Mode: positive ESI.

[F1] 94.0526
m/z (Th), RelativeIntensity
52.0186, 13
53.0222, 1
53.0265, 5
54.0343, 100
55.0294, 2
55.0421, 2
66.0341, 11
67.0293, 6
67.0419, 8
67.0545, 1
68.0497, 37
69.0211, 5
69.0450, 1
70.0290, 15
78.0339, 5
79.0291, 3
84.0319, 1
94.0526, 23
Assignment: Low-mass fragments fit 67.0293 C3H3N2+, 66.0341 C4H4N+, 54.0343 C3H4N+, 52.0186 C3H2N+. It comes off at 454 s.

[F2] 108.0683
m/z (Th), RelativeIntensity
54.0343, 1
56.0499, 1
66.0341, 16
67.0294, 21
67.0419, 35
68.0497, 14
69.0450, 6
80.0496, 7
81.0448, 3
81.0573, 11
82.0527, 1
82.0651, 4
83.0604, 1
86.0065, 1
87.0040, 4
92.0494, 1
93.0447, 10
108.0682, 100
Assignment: Losses from the precursor: HCN to 81.0573. Low-mass fragments fit 93.0447 C5H5N2+, 81.0448 C4H5N2+, 80.0496 C5H6N+, 69.0450 C3H5N2+, 68.0497 C4H6N+, 67.0294 C3H3N2+, 66.0341 C4H4N+. It comes off at 460 s.

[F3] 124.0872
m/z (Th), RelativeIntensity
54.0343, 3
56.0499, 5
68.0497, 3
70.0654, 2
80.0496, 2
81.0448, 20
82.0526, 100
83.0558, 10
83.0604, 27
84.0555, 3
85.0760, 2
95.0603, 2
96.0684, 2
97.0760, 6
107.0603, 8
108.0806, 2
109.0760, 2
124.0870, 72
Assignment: C6H10N3+; most likely C6H9N3 as [M+H]+. No structure assigned. (p = 0.84). It comes off at 462 s.
Peak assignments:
  56.0499 C3H6N+ (loss of C3H4N2)
  81.0448 C4H5N2+ (loss of C2H5N)
  83.0604 C4H7N2+ (loss of C2H3N)
  97.0760 C5H9N2+ (loss of HCN)
  107.0603 C6H7N2+ (loss of NH3)
  124.0870 C6H10N3+ (precursor)

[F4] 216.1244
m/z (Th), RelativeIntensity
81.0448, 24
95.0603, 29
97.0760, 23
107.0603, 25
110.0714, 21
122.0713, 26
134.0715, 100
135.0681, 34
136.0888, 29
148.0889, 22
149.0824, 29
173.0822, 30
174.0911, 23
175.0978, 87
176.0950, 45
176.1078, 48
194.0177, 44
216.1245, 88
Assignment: Composition C11H14N5+; not identified further. A better scan would help confirm this. (p = 0.98). It comes off at 453 s.
Peak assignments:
  81.0448 C4H5N2+
  95.0603 C5H7N2+
  97.0760 C5H9N2+
  107.0603 C6H7N2+
  110.0714 C5H8N3+
  122.0713 C6H8N3+ (loss of C5H6N2)
  134.0715 C7H8N3+ (loss of C4H6N2)
  149.0824 C7H9N4+ (loss of C4H5N)
  173.0822 C9H9N4+ (loss of C2H5N)
  174.0911 C9H10N4+•
  175.0978 C9H11N4+ (loss of C2H3N)
  216.1245 C11H14N5+ (precursor)

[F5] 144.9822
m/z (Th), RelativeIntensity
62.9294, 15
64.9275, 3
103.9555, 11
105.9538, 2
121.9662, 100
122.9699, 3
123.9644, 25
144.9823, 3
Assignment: Likely inorganic or metal-containing ion. (p = 0.80). It comes off at 455 s.

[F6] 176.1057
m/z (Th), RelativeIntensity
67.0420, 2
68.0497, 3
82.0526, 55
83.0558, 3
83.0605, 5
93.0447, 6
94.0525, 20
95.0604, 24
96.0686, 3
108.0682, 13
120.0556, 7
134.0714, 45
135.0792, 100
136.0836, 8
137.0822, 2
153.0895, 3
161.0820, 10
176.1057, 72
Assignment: Tentative composition C11H14NO+. The call may need more than this one scan. It comes off at 459 s.

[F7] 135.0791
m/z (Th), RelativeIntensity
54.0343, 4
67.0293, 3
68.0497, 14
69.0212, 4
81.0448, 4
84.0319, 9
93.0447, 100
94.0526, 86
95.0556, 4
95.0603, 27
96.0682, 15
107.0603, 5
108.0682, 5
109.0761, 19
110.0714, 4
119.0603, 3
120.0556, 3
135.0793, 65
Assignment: Low-mass fragments fit 95.0603 C5H7N2+, 93.0447 C5H5N2+, 68.0497 C4H6N+. It comes off at 455 s.

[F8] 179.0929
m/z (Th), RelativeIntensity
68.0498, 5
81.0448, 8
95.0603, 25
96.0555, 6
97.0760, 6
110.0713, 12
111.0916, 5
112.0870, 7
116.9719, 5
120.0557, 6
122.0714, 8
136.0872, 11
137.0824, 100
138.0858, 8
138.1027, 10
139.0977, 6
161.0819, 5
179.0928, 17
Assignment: C8H11N4O+; most likely C8H10N4O as [M+H]+. No structure assigned. (p = 0.85). It comes off at 451 s.
Peak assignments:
  68.0498 C4H6N+
  81.0448 C4H5N2+ (loss of C4H6N2O)
  95.0603 C5H7N2+ (loss of C3H4N2O)
  96.0555 C4H6N3+ (loss of C4H5NO)
  97.0760 C5H9N2+ (loss of C3H2N2O)
  110.0713 C5H8N3+ (loss of C3H3NO)
  111.0916 C6H11N2+ (loss of C2N2O)
  112.0870 C5H10N3+ (loss of C3HNO)
  120.0557 C6H6N3+ (loss of C2H5NO)
  122.0714 C6H8N3+ (loss of C2H3NO)
  136.0872 C7H10N3+ (loss of HNCO)
  137.0824 C6H9N4+ (loss of C2H2O)
  161.0819 C8H9N4+ (loss of H2O)
  179.0928 C8H11N4O+ (precursor)

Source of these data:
Source: Mus musculus
Instrument: Q-Exactive
Preparation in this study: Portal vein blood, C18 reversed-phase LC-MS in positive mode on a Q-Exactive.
Sample metadata: method: C18 reversed-phase, positive mode, Q-Exactive; medium: high-fat diet; material: portal vein blood; genotype: LDLR knockout; time: 6 weeks; treatment: air (control); latitude and longitude as deposited: 32.84 N, 117.26 W
Data set: Mouse Blood Metabolites
